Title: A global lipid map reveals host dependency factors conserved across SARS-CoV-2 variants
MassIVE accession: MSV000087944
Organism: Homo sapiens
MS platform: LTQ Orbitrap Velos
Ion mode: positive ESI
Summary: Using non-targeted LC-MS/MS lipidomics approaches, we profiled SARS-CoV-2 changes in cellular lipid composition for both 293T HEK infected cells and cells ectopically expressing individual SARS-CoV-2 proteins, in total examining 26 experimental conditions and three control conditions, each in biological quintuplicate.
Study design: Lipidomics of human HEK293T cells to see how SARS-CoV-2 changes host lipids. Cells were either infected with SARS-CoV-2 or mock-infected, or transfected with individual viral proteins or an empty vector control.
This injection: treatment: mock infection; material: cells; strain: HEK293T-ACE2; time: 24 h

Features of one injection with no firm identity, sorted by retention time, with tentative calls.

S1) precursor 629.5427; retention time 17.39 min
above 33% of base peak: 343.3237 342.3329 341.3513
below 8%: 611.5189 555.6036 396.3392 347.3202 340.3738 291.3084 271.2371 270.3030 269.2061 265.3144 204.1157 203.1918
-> Best ion formula, uncertain: C41H71O4+. What was isolated is the M+2 isotope of that ion.

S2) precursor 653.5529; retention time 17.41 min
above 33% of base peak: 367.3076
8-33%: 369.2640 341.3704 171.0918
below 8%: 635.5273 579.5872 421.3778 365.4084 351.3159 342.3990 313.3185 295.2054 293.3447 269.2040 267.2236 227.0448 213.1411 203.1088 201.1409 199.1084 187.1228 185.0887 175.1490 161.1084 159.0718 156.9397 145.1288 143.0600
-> The ion is C43H73O4+. A better scan would help confirm this. Some main peaks are unassigned, so the spectrum may be mixed.

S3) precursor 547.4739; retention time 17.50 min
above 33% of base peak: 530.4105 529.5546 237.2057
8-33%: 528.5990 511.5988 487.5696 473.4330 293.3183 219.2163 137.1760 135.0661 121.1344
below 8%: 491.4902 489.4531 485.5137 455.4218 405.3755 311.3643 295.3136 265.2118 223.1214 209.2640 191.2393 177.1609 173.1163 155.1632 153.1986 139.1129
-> The ion is C35H63O4+. A better scan would help confirm this. Some main peaks are unassigned, so the spectrum may be mixed.

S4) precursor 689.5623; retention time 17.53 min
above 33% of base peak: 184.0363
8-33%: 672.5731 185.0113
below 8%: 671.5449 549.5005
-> Best ion formula, uncertain: C38H78N2O6P+. A better scan would help confirm this.

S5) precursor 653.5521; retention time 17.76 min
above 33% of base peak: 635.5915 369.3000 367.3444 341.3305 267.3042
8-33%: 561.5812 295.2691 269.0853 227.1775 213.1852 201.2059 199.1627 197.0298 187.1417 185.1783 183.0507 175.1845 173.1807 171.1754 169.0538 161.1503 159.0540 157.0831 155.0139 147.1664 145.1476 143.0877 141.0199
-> The ion is C43H73O4+. A better scan would help confirm this. Some main peaks are unassigned, so the spectrum may be mixed.

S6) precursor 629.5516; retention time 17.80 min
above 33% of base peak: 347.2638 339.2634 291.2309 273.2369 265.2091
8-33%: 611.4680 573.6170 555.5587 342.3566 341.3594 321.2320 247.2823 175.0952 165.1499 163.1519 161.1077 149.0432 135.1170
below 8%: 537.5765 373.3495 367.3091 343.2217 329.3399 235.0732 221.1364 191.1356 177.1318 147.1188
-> The ion is C41H73O4+. A better scan would help confirm this. Some main peaks are unassigned, so the spectrum may be mixed.

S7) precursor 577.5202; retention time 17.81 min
above 33% of base peak: 341.3050 [C21H41O3+]
8-33%: 559.5497 558.7819 313.3772 265.1793 237.2155
below 8%: 560.6315 541.5799 535.6266 534.5681 519.4446 517.5097 339.3614 321.2627 293.2219 267.2488 249.2632 247.2757 219.2026 163.1828 152.9984 151.0748 149.1253 139.1716 137.1116 135.0093 123.0370 121.0736
-> Best ion formula, uncertain: C37H69O4+.

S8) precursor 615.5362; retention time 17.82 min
above 33% of base peak: 615.5358 [C40H71O4+ (precursor)] 341.3067 [C21H41O3+] 95.0859 [C7H11+]
8-33%: 395.3174 [C24H43O4+] 327.2910 [C20H39O3+] 267.2696 [C18H35O+] 257.2279 [C19H29+] 191.1804 [C14H23+] 159.1177 [C12H15+] 135.1174 [C10H15+] 123.1173 [C9H15+] 121.1017 [C9H13+] 109.1016 [C8H13+] 107.0860 [C8H11+] 97.1016 [C7H13+] 93.0702 [C7H9+]
below 8%: 205.1958 173.1331 [C13H17+] 149.1330 [C11H17+] 145.1020 [C11H13+] 137.1331 [C10H17+] 133.1017 [C10H13+] 131.0862 [C10H11+] 119.0861 [C9H11+] 111.1173 [C8H15+] 105.0705 [C8H9+] 97.0652 [C6H9O+] 91.0545 [C7H7+]
-> Best ion formula, uncertain: C40H71O4+. Class: Glycerolipids.

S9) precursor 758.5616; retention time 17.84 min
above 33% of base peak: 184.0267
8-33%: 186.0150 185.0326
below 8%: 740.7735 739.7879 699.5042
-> Best ion formula, uncertain: C42H79NO8P+. What was isolated is the M+2 isotope of that ion.

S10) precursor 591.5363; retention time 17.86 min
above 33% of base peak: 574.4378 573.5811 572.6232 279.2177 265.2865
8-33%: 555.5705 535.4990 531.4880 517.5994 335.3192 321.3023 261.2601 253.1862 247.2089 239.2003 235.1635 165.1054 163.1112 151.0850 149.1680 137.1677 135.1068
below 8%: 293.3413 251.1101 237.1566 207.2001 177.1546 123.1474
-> Best ion formula, uncertain: C38H71O4+. A better scan would help confirm this. Some main peaks are unassigned, so the spectrum may be mixed.

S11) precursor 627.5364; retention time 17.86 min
above 33% of base peak: 627.5342 [C41H71O4+ (precursor)] 341.3067 [C21H41O3+]
8-33%: 395.3172 [C24H43O4+] 267.2691 [C18H35O+] 203.1806 [C15H23+] 133.1019 [C10H13+] 119.0860 [C9H11+] 109.1016 [C8H13+] 105.0703 [C8H9+] 97.1015 [C7H13+] 95.0859 [C7H11+] 93.0702 [C7H9+] 91.0546 [C7H7+]
below 8%: 269.2279 [C20H29+] 175.1488 [C13H19+] 171.1173 [C13H15+] 159.1175 157.1019 [C12H13+] 147.1175 [C11H15+] 145.1018 137.1330 [C10H17+] 135.1172 131.0861 [C10H11+] 123.1175 [C9H15+] 121.1017 [C9H13+] 117.0705 [C9H9+] 111.1173 [C8H15+] 107.0859 [C8H11+]
-> Best ion formula, uncertain: C41H71O4+.

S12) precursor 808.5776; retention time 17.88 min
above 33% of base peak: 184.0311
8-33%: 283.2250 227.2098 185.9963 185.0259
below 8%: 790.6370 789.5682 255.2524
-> Best ion formula, uncertain: C46H81NO8P+. What was isolated is the M+2 isotope of that ion.

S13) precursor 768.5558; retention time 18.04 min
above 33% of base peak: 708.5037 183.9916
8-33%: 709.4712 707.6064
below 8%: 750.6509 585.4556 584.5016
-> Best ion formula, uncertain: C43H79NO8P+. A better scan would help confirm this.

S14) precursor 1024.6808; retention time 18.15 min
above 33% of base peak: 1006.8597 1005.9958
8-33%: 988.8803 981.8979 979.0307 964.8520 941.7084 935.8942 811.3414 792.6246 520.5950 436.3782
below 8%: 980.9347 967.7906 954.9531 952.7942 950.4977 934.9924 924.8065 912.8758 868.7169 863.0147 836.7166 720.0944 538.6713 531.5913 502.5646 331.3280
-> Best ion formula, uncertain: C52H98NO18+. A better scan would help confirm this. Some main peaks are unassigned, so the spectrum may be mixed.

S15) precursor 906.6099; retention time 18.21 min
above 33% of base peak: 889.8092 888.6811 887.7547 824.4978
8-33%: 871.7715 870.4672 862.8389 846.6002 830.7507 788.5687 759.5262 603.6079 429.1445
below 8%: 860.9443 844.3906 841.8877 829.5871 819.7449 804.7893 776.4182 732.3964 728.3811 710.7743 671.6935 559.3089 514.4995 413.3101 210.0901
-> Best ion formula, uncertain: C47H89NO13P+. A better scan would help confirm this. Some main peaks are unassigned, so the spectrum may be mixed.
